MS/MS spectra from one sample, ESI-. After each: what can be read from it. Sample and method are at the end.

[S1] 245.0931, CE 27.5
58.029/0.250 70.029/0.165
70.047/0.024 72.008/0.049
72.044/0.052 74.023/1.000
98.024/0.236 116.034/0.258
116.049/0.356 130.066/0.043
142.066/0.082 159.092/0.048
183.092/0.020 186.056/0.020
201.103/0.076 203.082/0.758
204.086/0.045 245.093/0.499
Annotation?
Ion formula probably C13H13N2O3-. The call may need more than this one scan.

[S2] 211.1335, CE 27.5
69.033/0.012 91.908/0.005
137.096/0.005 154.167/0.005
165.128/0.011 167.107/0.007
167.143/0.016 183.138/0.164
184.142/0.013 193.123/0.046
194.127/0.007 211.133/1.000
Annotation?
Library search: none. No confident formula. Losses from the precursor: H2O to 193.123, CO to 183.138. Small ions: 165.128 C11H17O-.

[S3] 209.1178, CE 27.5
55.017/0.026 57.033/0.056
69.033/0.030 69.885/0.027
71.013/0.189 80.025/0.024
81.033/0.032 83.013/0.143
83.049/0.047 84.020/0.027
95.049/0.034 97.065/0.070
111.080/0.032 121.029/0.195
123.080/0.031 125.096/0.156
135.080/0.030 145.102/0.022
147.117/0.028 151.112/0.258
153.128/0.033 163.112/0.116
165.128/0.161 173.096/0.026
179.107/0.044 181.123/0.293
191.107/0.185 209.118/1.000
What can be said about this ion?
Ion formula probably C12H17O3-. The call may need more than this one scan.

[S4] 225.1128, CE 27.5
59.012/0.033 70.019/0.025
81.033/0.021 83.049/0.016
97.028/0.101 99.008/0.022
109.065/0.144 110.036/0.053
135.080/0.029 136.052/0.036
142.026/0.072 161.096/0.018
163.112/0.153 181.123/0.144
182.126/0.018 207.102/0.773(C12H15O3- (H2O lost))
208.105/0.066 225.113/1.000(C12H17O4- (precursor))
Which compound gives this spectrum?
Ion formula probably C12H17O4-. The call may need more than this one scan. Confidence 0.56.

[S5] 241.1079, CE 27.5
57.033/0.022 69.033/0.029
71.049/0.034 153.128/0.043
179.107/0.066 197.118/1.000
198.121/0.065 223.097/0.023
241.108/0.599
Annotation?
Ion formula probably C12H17O5-. The call may need more than this one scan.

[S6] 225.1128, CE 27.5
59.013/0.040 73.028/0.019
83.049/0.016 93.034/0.017
97.028/0.106 109.065/0.128
110.036/0.038 135.081/0.021
136.052/0.022 137.024/0.017
142.026/0.062 163.112/0.143
179.107/0.018 181.123/0.152(C11H17O2- (CO2 lost))
207.102/0.749(C12H15O3- (H2O lost)) 208.105/0.066
225.113/1.000(C12H17O4- (precursor))
Which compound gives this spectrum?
Ion formula probably C12H17O4-. The call may need more than this one scan. Confidence 0.58.

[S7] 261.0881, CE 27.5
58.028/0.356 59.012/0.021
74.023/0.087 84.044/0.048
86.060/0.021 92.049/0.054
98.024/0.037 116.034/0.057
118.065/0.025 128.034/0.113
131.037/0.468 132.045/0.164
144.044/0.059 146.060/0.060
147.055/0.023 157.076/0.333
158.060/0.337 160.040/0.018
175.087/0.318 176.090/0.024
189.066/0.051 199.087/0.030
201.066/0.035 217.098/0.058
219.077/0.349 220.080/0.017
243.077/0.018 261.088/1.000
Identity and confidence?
Ion formula probably C13H13N2O4-. The call may need more than this one scan.

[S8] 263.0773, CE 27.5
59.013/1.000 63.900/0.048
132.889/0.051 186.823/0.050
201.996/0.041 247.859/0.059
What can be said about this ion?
Likely formula C10H16O8 ([M-H]-, ion C10H15O8-).

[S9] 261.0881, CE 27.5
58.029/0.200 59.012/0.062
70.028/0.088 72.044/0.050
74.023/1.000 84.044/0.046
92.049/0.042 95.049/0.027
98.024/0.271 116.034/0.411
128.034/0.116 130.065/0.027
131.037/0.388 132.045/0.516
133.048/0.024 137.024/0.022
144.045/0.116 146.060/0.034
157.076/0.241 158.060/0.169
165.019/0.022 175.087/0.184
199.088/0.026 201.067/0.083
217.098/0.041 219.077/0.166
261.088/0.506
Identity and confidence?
Ion formula probably C13H13N2O4-. The call may need more than this one scan.

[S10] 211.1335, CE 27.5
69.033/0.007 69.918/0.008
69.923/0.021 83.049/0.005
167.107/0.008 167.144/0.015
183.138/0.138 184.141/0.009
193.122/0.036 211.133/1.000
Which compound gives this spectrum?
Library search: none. No confident formula. Losses from the precursor: H2O to 193.122, CO to 183.138, CO2 to 167.144.

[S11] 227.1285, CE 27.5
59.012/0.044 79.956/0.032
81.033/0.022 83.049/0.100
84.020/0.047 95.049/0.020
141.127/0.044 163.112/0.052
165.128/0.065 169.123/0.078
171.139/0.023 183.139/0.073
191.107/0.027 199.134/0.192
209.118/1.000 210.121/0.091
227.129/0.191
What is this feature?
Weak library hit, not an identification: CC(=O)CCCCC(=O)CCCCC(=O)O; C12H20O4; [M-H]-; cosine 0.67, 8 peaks. Tentative formulas, best first: C12H19O4- (0% of fragment height). Under C12H19O4-: assigned ions: 209.118 C12H17O3-, 199.134 C11H19O3-, 183.139 C11H19O2-, 169.123 C10H17O2-. Losses from the precursor: H2O to 209.118, CO to 199.134.

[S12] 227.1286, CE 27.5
83.049/0.057 84.021/0.034
163.112/0.055(C11H15O- (CH2O2 + H2O lost)) 165.128/0.044(C11H17O- (CH2O3 lost))
199.133/0.049(C11H19O3- (CO lost)) 209.118/1.000(C12H17O3- (H2O lost))
210.121/0.078 227.129/0.083(C12H19O4- (precursor))
Annotation?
Ion formula probably C12H19O4-. The call may need more than this one scan. Confidence 0.77.

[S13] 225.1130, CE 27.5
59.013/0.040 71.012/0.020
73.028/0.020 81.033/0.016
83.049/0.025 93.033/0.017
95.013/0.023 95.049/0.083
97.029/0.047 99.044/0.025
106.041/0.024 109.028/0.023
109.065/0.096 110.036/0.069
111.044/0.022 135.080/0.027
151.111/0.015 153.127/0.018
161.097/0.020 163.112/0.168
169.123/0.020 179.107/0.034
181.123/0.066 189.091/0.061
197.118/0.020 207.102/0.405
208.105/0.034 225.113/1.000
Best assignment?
Ion formula probably C12H17O4-. The call may need more than this one scan.

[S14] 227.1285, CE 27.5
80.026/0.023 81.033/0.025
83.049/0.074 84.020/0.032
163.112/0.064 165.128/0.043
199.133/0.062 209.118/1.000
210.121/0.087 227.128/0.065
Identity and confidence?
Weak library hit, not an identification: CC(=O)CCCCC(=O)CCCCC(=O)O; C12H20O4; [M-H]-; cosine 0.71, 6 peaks. Tentative formulas, best first: C12H19O4- (6% of fragment height). Under C12H19O4-: fragment formulas: 209.118 C12H17O3-, 199.133 C11H19O3-, 165.128 C11H17O-. Losses from the precursor: H2O to 209.118.

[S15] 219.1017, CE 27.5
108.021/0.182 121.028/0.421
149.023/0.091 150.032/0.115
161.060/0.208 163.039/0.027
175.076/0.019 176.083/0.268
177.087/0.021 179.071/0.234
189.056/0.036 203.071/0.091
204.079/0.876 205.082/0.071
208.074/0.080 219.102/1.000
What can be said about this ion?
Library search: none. No confident formula. Small ions: 150.032 C6H4N3O2-, 108.021 C4H2N3O-.

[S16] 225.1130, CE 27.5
59.013/0.024 97.028/0.145
99.008/0.042 109.065/0.033
110.036/0.066 135.081/0.020
136.052/0.036 142.026/0.066
163.112/0.127 181.123/0.333
182.126/0.024 197.118/0.019
207.102/0.819(C12H15O3- (H2O lost)) 208.106/0.075
225.113/1.000(C12H17O4- (precursor))
Annotation?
Ion formula probably C12H17O4-. The call may need more than this one scan. Confidence 0.75.

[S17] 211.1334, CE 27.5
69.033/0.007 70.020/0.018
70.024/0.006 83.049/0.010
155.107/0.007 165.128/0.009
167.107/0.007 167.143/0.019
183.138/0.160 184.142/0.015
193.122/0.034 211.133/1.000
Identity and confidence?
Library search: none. No confident formula. Losses from the precursor: H2O to 193.122, CO to 183.138, CO2 to 167.143.

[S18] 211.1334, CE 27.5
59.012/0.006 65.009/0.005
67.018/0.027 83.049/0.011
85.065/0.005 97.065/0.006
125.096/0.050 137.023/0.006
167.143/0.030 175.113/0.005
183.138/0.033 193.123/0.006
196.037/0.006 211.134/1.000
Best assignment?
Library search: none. No confident formula. Losses from the precursor: H2O to 193.123, CO to 183.138, 2 H2O to 175.113, CO2 to 167.143.

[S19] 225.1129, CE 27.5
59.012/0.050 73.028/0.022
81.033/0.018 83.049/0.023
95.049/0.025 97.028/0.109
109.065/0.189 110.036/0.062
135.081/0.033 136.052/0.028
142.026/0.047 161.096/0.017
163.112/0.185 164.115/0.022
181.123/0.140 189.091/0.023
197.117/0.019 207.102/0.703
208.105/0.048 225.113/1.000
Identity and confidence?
Ion formula probably C12H17O4-. The call may need more than this one scan.

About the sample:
Species named by the depositors: Artocarpus heterophyllus
Acquired on: Q Exactive
Study: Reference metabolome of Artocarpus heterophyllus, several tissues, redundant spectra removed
